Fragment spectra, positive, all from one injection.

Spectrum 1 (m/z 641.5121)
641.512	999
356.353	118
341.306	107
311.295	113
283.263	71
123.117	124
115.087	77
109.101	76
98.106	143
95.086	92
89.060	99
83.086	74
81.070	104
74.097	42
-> Small ions: 115.087 C5H11N2O+, 109.101 C8H13+, 95.086 C7H11+, 89.060 C4H9O2+, 83.086 C6H11+, 81.070 C6H9+, 74.097 C4H12N+. Often a marker: 89.060 (polyethylene glycol unit); isomers are possible. Retention time: 8.6 min.

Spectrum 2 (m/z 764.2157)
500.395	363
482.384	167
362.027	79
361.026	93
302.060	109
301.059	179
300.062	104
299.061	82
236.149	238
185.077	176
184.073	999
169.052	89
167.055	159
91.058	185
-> Small ions: 169.052 C9H5N4+. Retention time: 8.7 min.

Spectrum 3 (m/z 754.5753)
391.321	509	C25H43O3+
363.289	625
236.149	427
135.117	351	C10H15+
121.101	480	C9H13+
109.101	502	C8H13+
107.086	433	C8H11+
104.107	999	C5H14NO+
97.102	283	C7H13+
95.086	848	C7H11+
93.070	496	C7H9+
83.086	327	C6H11+
81.070	769	C6H9+
67.055	471	C5H7+
-> Ion formula probably C43H81NO7P+. (p = 0.53). Retention time: 8.7 min.

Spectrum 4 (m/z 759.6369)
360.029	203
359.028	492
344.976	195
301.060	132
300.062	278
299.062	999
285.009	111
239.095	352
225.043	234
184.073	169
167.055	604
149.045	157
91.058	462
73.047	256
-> Small ions: 149.045 C5H9O5+. Retention time: 8.7 min.

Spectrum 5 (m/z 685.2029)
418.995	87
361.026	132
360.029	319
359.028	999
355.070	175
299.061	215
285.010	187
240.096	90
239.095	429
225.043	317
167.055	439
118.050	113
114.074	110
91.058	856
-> Small ions: 118.050 C4H8NO3+. Retention time: 8.7 min.

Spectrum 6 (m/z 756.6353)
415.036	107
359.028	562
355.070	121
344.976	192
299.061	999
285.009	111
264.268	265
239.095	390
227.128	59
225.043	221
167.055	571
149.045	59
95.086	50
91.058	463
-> Reads as siloxane background ion. (p = 0.95). Retention time: 8.7 min.

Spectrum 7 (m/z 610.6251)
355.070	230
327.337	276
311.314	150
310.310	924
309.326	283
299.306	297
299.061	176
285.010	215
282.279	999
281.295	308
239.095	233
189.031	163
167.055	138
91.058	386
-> Not annotated. Retention time: 8.8 min.

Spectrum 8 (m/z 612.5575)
339.289	639	C21H39O3+
313.273	937
311.315	725
310.306	748
283.282	931
282.277	809
109.101	590	C8H13+
95.086	999	C7H11+
91.058	599
85.102	694	C6H13+
83.086	597	C6H11+
81.070	551	C6H9+
71.086	895	C5H11+
57.071	759	C4H9+
-> Ion formula C37H74NO5+; adduct and structure open. A better scan would help confirm this. (p = 0.93). Retention time: 8.8 min.

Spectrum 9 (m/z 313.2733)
313.274	999	C19H37O3+ precursor
257.248	146	C16H33O2+ (loss of C3H4O)
123.117	160
109.101	327	C8H13+
97.102	222	C7H13+
95.086	596	C7H11+
85.102	686	C6H13+
83.086	360	C6H11+
81.070	341	C6H9+
71.086	838	C5H11+
69.071	194	C5H9+
67.055	130	C5H7+
57.071	734	C4H9+
57.034	214	C3H5O+
-> A weak lead: MG 16:0, C19H38O4, [M+H-H2O]+. (p = 0.57). Retention time: 8.8 min.

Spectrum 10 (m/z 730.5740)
392.292	202	C20H43NO4P+
367.320	943
364.261	235	C22H36O4+•
339.289	999
294.315	217
266.284	237
135.117	325	C10H15+
121.101	299	C9H13+
109.101	361	C8H13+
97.102	394	C7H13+
95.086	478	C7H11+
83.086	394	C6H11+
81.070	355	C6H9+
69.071	293	C5H9+
-> Ion formula C41H81NO7P+; adduct and structure open. Class: Glycerophospholipids. (p = 1.00). Retention time: 8.8 min.

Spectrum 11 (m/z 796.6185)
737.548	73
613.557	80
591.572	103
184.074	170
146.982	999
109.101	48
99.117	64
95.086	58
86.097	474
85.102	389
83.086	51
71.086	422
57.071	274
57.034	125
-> Small ions: 99.117 C7H15+, 95.086 C7H11+, 86.097 C5H12N+, 85.102 C6H13+, 83.086 C6H11+, 71.086 C5H11+. Retention time: 8.8 min.

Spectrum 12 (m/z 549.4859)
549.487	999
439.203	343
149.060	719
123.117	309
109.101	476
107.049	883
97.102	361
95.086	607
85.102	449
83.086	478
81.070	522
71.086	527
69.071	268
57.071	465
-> Small ions: 109.101 C8H13+, 107.049 C7H7O+, 97.102 C7H13+, 95.086 C7H11+, 85.102 C6H13+, 83.086 C6H11+, 81.070 C6H9+, 71.086 C5H11+, 69.071 C5H9+. Retention time: 8.9 min.

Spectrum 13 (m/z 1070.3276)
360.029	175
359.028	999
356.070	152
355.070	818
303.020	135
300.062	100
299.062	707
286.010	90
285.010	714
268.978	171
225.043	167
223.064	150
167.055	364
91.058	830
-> Reads as siloxane background ion. (p = 0.95). Retention time: 8.9 min.

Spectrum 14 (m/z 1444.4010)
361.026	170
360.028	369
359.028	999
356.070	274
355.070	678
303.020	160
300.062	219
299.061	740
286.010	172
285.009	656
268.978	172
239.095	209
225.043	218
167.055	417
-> Reads as siloxane background ion. (p = 0.95). Retention time: 8.9 min.

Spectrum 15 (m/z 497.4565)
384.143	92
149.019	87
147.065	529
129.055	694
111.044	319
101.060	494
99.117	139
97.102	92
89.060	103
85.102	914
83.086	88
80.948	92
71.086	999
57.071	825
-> Small ions: 129.055 C6H9O3+, 111.044 C6H7O2+, 101.060 C5H9O2+, 99.117 C7H15+, 97.102 C7H13+, 89.060 C4H9O2+, 85.102 C6H13+, 83.086 C6H11+, 71.086 C5H11+. Retention time: 8.9 min.

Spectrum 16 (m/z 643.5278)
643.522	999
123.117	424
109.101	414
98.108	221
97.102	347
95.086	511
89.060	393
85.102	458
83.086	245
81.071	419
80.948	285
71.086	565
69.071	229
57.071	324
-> Small ions: 109.101 C8H13+, 97.102 C7H13+, 95.086 C7H11+, 89.060 C4H9O2+, 85.102 C6H13+, 83.086 C6H11+, 81.071 C6H9+, 71.086 C5H11+, 69.071 C5H9+, 57.071 C4H9+. Often a marker: 89.060 (polyethylene glycol unit); isomers are possible. Retention time: 9.0 min.

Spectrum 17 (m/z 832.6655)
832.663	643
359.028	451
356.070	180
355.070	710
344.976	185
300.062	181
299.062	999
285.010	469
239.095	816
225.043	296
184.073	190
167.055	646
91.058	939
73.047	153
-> Reads as siloxane background ion. (p = 0.95). Retention time: 9.0 min.

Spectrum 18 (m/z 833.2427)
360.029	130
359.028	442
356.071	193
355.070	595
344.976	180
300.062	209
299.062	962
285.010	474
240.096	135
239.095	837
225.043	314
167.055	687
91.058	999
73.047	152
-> Reads as siloxane background ion. (p = 0.95). Retention time: 9.0 min.

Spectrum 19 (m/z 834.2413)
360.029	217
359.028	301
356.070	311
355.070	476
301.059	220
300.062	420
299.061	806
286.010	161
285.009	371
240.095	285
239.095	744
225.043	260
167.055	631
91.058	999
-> Reads as siloxane background ion. (p = 0.95). Retention time: 9.0 min.

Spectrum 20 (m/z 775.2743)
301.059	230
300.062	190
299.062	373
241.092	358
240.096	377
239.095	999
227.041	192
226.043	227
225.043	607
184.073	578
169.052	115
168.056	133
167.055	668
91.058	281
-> Small ions: 168.056 C10H6N3+. Retention time: 9.1 min.

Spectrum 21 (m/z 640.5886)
605.551	383	C39H73O4+ (loss of H2O + NH3)
341.305	653	C21H41O3+
339.289	509
123.117	352
111.117	330	C8H15+
109.102	594	C8H13+
97.102	560	C7H13+
95.086	999	C7H11+
85.102	833	C6H13+
83.086	652	C6H11+
81.070	587	C6H9+
71.086	903	C5H11+
69.071	342	C5H9+
57.071	693	C4H9+
-> Ion formula probably C39H78NO5+. (p = 0.80). Retention time: 9.1 min.

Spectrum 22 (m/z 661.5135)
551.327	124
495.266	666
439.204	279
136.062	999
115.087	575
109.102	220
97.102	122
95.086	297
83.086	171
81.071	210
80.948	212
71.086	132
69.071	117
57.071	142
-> Small ions: 136.062 C5H6N5+, 115.087 C5H11N2O+, 109.102 C8H13+, 97.102 C7H13+, 95.086 C7H11+, 83.086 C6H11+, 81.071 C6H9+, 69.071 C5H9+. Often a marker: 136.062 (protonated adenine); isomers are possible. Retention time: 9.2 min.

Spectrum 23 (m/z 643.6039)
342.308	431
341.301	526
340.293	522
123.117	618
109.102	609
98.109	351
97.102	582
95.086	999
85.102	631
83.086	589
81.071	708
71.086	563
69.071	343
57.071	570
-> Ion formula probably C39H80NO5+. Retention time: 9.2 min.

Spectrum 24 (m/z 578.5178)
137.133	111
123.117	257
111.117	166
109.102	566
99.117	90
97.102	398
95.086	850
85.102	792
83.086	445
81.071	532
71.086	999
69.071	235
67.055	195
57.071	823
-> Ion formula probably C35H70NaO4+. The selected precursor is its M+1 isotope peak. (p = 0.75). Retention time: 9.2 min.

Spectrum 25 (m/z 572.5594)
313.274	999
285.242	262
123.117	281
109.101	450	C8H13+
105.070	273	C8H9+
97.102	304	C7H13+
95.086	604	C7H11+
89.060	219
85.102	779	C6H13+
83.086	320	C6H11+
81.071	437	C6H9+
80.948	313
71.086	822	C5H11+
57.071	702	C4H9+
-> Ion formula C35H74NO4+; adduct and structure open. Class: Glycerolipids. (p = 1.00). Retention time: 9.2 min.

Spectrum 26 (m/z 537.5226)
299.307	77
299.061	72
283.283	89
282.279	707
281.295	158
109.102	68	C8H13+
99.117	68	C7H15+
95.086	86	C7H11+
85.102	801	C6H13+
83.086	53	C6H11+
81.071	54	C6H9+
71.086	999	C5H11+
57.071	830	C4H9+
57.034	321	C3H5O+
-> Ion formula probably C35H69O3+. Another ion of the same compound would help confirm this. (p = 0.75). Retention time: 9.3 min.

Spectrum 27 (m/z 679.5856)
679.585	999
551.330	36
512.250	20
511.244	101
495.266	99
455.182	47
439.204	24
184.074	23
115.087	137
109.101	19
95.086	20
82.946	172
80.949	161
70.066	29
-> Small ions: 115.087 C5H11N2O+, 109.101 C8H13+, 95.086 C7H11+, 70.066 C4H8N+. Often a marker: 70.066 (proline immonium); isomers are possible. Retention time: 9.3 min.

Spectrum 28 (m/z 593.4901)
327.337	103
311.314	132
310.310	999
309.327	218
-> Ion formula C35H70KO4+; adduct and structure open. Another ion of the same compound would help confirm this. Some main peaks are unassigned, so the spectrum may be mixed. Retention time: 9.3 min.

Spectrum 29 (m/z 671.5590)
155.070	370	C8H11O3+
123.117	256
109.101	307	C8H13+
105.070	211	C8H9+
105.001	999
98.108	242
97.102	239	C7H13+
95.086	337	C7H11+
85.102	288	C6H13+
81.071	309	C6H9+
71.086	462	C5H11+
69.034	696	C4H5O+
60.045	256
57.071	285	C4H9+
-> Ion formula probably C41H76NaO5+. Another ion of the same compound would help confirm this. (p = 0.89). Retention time: 9.3 min.

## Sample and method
Organism or sample type: Mus musculus
Mass spectrometer: Q Exactive Plus
Sample metadata: strain: Neuro-2a; treatment: acetamiprid; material: cells
Project: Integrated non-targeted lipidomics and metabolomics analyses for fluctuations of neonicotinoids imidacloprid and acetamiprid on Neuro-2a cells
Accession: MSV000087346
